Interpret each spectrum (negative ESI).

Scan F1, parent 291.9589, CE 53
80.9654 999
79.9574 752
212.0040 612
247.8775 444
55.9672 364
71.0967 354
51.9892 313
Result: Likely inorganic or metal-containing ion. A better scan would help confirm this. Confidence 0.78. Elutes at 272 s.

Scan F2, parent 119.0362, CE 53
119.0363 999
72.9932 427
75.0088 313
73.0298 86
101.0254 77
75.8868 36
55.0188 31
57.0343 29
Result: Neutral losses: H2O to 101.0254. Elutes at 269 s.

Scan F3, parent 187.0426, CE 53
115.0223 999 C5H7OS- (loss of C3H4O2)
187.0426 729 C8H11O3S- precursor
158.5767 55
87.1410 55
62.6249 55
150.2476 54
Result: Tentative composition C8H11O3S-. A better scan would help confirm this. Confidence 0.73. Elutes at 262 s.

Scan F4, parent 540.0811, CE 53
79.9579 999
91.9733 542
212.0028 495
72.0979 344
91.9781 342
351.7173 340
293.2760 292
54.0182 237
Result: Likely inorganic or metal-containing ion. A better scan would help confirm this. Confidence 0.78. Elutes at 269 s.

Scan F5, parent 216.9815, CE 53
93.0354 999 C6H5O-
137.0256 454 C7H5O3- (loss of SO3)
115.0221 128
216.9816 126 C7H5O6S- precursor
65.0397 107 C5H5-
91.9757 35
Result: Tentative composition C7H5O6S-. Class: Organic sulfuric acids and derivatives. Confidence 0.80. Elutes at 269 s.
Chance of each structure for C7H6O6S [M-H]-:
4-Hydroxybenzoic acid sulfate, O=C(O)c1ccc(OS(=O)(=O)O)cc1 0.11
3-Hydroxybenzoic acid sulfate, O=C(O)c1cccc(OS(=O)(=O)O)c1 0.10
something else 0.79

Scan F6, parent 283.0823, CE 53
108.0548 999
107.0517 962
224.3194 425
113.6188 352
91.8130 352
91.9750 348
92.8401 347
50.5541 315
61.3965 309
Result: Tentative composition C13H15O7-. A better scan would help confirm this. Some main peaks are unassigned, so the spectrum may be mixed. Elutes at 252 s.

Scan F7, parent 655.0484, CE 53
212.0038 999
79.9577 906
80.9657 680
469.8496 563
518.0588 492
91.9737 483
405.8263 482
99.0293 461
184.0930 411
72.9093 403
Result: Likely inorganic or metal-containing ion. Confidence 0.65. Elutes at 276 s.

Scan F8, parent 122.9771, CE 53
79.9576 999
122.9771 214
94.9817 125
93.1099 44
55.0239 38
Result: Likely inorganic or metal-containing ion. Confidence 0.65. Elutes at 266 s.

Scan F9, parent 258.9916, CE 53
135.0464 999 C8H7O2-
179.0355 402 C9H7O4- (loss of SO3)
134.0386 388 C8H6O2-•
258.9921 133 C9H7O7S- precursor
107.0517 72
89.0406 46 C7H5-
96.9610 42 HO4S-
117.0355 35
178.8804 35
233.2370 33
207.0842 32
133.0323 32
75.9711 26
Result: Tentative composition C9H7O7S-. This spectrum alone may not be enough to confirm it. Confidence 0.67. Elutes at 265 s.
Chance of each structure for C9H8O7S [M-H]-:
caffeic acid 3-sulfate, O=C(O)C=Cc1ccc(O)c(OS(=O)(=O)O)c1 0.08
Caffeic acid 4-O-sulfate, O=C(O)C=Cc1ccc(OS(=O)(=O)O)c(O)c1 0.07
something else 0.85

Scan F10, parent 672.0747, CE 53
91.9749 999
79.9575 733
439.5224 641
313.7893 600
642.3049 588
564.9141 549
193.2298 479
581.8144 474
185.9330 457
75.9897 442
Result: Likely inorganic or metal-containing ion. Confidence 0.65. Elutes at 275 s.

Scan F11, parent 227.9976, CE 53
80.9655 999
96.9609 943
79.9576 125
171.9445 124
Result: Likely inorganic or metal-containing ion. Confidence 0.80. Elutes at 266 s.

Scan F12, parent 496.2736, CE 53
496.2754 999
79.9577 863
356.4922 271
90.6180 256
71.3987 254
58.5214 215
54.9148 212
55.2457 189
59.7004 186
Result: Tentative composition C26H42NO6S-. A better scan would help confirm this. Elutes at 259 s.

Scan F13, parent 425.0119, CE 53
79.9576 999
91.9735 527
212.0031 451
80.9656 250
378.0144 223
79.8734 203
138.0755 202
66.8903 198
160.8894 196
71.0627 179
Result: Likely inorganic or metal-containing ion. Confidence 0.80. Elutes at 269 s.

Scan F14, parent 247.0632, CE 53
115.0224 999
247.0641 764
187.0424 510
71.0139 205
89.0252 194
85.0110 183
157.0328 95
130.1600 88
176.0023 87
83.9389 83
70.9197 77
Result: Neutral losses: C2H4O2 to 187.0424, C5H8O4 to 115.0224, C6H10O5 to 85.0110. Elutes at 249 s.

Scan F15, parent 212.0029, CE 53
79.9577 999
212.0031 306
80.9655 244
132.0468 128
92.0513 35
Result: Likely inorganic or metal-containing ion. Confidence 0.80. Elutes at 268 s.

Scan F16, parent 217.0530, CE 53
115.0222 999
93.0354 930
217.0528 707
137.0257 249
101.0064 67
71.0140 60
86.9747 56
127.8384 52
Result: Tentative formulas, best first: C9H13O4S-, score 0.36. Elutes at 252 s.

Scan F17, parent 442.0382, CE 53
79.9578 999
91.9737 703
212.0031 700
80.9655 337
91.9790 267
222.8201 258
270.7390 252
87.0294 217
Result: Likely inorganic or metal-containing ion. Confidence 0.80. Elutes at 275 s.

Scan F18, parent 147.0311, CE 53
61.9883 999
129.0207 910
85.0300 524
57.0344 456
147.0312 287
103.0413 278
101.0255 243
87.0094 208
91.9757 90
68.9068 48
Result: Composition C5H7O5-; not identified further. Elutes at 249 s.

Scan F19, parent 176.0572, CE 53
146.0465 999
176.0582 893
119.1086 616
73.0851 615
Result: Tentative composition C7H6N5O-. A better scan would help confirm this. Elutes at 269 s.

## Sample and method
Organism: Rattus norvegicus
Instrument: Thermo Q Exactive Orbitrap
Run details: time: 3 weeks treatment; health: control (group housed); treatment: fluoxetine; dose: 15 mg/kg/day; material: serum; chromatography: HILIC; SeQuant ZIC-HILIC (150 x 2.1mm,5um)
Data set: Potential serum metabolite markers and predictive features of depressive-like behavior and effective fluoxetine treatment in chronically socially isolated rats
